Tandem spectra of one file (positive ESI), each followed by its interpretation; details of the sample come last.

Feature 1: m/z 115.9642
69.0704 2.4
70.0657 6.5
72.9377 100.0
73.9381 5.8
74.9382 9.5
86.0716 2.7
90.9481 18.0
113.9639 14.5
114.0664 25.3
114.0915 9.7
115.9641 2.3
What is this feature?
Reads as inorganic or metal-containing ion. A better scan would help confirm this. Observed at 6.6 min.

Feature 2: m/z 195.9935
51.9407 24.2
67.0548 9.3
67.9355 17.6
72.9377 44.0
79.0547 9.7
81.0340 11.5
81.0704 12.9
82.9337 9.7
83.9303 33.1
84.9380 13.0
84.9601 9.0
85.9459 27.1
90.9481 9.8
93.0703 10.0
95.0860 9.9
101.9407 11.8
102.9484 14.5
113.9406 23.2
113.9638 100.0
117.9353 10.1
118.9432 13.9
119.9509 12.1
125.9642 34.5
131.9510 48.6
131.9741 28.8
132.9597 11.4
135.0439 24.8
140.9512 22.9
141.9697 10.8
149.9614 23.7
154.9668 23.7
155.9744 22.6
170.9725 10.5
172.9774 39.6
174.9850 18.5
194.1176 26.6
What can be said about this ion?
Reads as inorganic or metal-containing ion. Observed at 6.6 min.

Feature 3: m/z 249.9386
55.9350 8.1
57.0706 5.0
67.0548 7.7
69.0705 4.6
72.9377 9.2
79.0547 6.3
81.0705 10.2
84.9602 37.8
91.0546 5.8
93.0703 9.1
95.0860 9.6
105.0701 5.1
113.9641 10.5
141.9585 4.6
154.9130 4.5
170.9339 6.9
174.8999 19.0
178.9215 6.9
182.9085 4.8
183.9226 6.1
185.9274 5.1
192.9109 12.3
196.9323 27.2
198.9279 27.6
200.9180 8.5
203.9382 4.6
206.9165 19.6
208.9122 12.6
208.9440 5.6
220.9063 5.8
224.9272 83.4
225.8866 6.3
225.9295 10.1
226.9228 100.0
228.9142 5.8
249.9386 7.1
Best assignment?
Reads as inorganic or metal-containing ion. Observed at 6.6 min.

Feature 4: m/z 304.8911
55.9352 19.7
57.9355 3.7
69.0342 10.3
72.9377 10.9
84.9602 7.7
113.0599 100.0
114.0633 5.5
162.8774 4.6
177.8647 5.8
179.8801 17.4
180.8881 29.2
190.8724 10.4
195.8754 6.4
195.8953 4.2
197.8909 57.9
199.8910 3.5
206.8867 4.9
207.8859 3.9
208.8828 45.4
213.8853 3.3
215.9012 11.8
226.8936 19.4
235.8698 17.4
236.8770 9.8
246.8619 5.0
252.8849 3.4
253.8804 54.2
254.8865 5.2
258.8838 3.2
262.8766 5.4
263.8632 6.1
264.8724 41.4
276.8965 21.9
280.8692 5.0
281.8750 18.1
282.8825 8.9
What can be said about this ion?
Reads as inorganic or metal-containing ion. Observed at 6.6 min.

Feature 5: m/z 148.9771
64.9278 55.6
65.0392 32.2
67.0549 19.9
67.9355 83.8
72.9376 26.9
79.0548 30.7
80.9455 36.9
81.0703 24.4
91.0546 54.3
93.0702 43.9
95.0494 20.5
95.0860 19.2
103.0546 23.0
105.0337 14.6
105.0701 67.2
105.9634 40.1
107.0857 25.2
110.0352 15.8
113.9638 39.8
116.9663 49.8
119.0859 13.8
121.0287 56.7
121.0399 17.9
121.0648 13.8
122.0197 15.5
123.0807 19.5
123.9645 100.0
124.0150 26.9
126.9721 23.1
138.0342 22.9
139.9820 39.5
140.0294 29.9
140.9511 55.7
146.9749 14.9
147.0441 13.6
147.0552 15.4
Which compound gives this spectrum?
No confident formula. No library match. Observed at 6.6 min.

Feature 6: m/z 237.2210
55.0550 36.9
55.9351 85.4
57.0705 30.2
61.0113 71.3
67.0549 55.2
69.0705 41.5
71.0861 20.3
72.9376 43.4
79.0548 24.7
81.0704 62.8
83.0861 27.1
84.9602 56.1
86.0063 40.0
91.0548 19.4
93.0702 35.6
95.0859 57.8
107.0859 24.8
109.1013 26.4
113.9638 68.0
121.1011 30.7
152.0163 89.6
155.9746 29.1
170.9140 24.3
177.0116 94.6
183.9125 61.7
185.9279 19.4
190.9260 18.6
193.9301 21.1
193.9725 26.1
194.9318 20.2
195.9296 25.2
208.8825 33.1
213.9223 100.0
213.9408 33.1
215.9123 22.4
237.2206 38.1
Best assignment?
The ion is C16H29O+. Much of the strong signal is not assigned to this ion. Observed at 6.6 min.

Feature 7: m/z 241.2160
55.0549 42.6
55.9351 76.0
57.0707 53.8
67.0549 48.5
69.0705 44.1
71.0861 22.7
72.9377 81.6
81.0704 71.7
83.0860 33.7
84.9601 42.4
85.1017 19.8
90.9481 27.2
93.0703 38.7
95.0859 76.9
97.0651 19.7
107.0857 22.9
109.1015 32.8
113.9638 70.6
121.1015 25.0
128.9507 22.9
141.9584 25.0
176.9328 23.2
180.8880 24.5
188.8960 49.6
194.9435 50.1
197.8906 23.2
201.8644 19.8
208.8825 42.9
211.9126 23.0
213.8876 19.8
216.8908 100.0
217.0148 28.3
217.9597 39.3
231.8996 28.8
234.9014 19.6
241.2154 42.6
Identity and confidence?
Ion C15H29O2+, likely [M+H]+ of C15H28O2; structure open. Much of the strong signal is not assigned to this ion. Observed at 6.6 min.

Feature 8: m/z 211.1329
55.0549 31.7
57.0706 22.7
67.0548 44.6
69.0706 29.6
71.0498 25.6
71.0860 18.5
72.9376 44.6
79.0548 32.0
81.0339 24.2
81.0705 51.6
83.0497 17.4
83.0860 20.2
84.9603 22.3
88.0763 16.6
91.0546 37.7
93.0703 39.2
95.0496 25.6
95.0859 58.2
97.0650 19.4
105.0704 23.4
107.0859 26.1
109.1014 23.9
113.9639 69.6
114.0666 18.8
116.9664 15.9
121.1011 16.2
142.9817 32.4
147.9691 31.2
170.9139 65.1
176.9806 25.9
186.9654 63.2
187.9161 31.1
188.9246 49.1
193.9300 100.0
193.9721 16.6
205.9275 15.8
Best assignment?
Tentative composition C12H19O3+. Observed at 6.6 min.

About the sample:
Species: Mus musculus
Instrument: Q Exactive
Material: heart slices
Latitude and longitude as deposited: 35.19 N, 97.44 W
Treatment: carnitine
Method: C8 column, positive mode, Q Exactive
Extract: methanol-water (1:1)
Dataset: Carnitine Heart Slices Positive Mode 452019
